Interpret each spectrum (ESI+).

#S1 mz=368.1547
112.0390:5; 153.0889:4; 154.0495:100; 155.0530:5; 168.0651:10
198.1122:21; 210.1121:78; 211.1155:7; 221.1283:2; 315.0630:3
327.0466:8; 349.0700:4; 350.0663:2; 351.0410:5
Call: Best ion formula, uncertain: C13H23N5NaO6+. Another ion of the same compound would help confirm this. tR 211 s.
Assigned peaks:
112.0390 C5H6NO2+
154.0495 C7H8NO3+
168.0651 C8H10NO3+
198.1122 C10H16NO3+
210.1121 C11H16NO3+

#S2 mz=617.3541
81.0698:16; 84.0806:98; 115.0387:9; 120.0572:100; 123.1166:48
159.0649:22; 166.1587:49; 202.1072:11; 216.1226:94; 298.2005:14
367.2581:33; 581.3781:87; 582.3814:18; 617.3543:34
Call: Neutral losses: HCl to 581.3781. Small ions: 166.1587 C11H20N+, 159.0649 C7H11O4+, 123.1166 C9H15+, 115.0387 C5H7O3+, 84.0806 C5H10N+, 81.0698 C6H9+. Often a marker: 84.0806 (lysine or pipecolate immonium); isomers are possible. tR 207 s.

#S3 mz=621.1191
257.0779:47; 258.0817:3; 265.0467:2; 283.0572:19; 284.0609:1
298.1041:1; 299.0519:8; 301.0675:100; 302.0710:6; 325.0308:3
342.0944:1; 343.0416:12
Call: Best ion formula, uncertain: C29H26NaO14+. Another ion of the same compound would help confirm this. tR 210 s.
Assigned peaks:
257.0779 C13H14NaO4+
283.0572 C14H12NaO5+
299.0519 C14H12NaO6+
301.0675 C14H14NaO6+
343.0416 C15H12NaO8+

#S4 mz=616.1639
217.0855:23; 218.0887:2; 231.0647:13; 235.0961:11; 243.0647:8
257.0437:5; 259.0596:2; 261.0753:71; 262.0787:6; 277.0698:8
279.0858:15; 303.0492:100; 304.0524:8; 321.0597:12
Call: C29H30NO14+; most likely C29H26O14 as [M+NH4]+. No structure assigned. A better scan would help confirm this. tR 211 s.
Assigned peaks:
217.0855 C13H13O3+
231.0647 C13H11O4+
235.0961 C13H15O4+
243.0647 C14H11O4+
257.0437 C14H9O5+
261.0753 C14H13O5+
277.0698 C14H13O6+
279.0858 C14H15O6+
303.0492 C15H11O7+
321.0597 C15H13O8+

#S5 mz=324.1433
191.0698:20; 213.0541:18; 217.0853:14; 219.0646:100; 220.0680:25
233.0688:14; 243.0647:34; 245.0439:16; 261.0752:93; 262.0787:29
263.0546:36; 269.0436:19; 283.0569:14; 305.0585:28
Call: Best ion formula, uncertain: C16H22NO6+. tR 210 s.
Assigned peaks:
191.0698 C11H11O3+
213.0541 C13H9O3+
217.0853 C13H13O3+
219.0646 C12H11O4+
233.0688 C12H11NO4+•
243.0647 C14H11O4+ (loss of C2H11NO2)
261.0752 C14H13O5+ (loss of C2H9NO)

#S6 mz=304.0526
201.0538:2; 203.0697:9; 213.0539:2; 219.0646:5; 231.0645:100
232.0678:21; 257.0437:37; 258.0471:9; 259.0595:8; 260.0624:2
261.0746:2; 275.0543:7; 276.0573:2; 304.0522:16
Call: Best ion formula, uncertain: C15H11O7+. What was isolated is the M+1 isotope of that ion. tR 210 s.

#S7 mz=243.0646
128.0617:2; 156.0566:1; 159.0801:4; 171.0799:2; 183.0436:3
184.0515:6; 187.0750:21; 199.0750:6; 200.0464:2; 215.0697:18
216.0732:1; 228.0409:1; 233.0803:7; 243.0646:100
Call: C14H11O4+; most likely C14H10O4 as [M+H]+. No structure assigned. tR 209 s.
Assigned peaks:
159.0801 C11H11O+ (loss of C3O3)
171.0799 C12H11O+ (loss of C2O3)
183.0436 C12H7O2+ (loss of C2H4O2)
184.0515 C12H8O2+•
187.0750 C12H11O2+ (loss of C2O2)
199.0750 C13H11O2+ (loss of CO2)
215.0697 C13H11O3+ (loss of CO)
243.0646 C14H11O4+ (precursor)

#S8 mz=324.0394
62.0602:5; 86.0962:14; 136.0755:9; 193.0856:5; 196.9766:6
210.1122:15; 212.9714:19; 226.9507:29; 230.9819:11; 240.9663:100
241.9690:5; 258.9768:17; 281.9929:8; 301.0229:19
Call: Small ions: 136.0755 C8H10NO+, 86.0962 C5H12N+, 62.0602 C2H8NO+. Tentative formulas, best first: C12H16Cl2NO5+ (81% of fragment height). tR 206 s.

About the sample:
Source: Alternaria
Acquired on: Q Exactive
Extract: ethyl acetate
Time: 3 weeks
Method: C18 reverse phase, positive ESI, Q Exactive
Material: fungal culture extract
Project: Chemical and Genetic Fungal Diversity
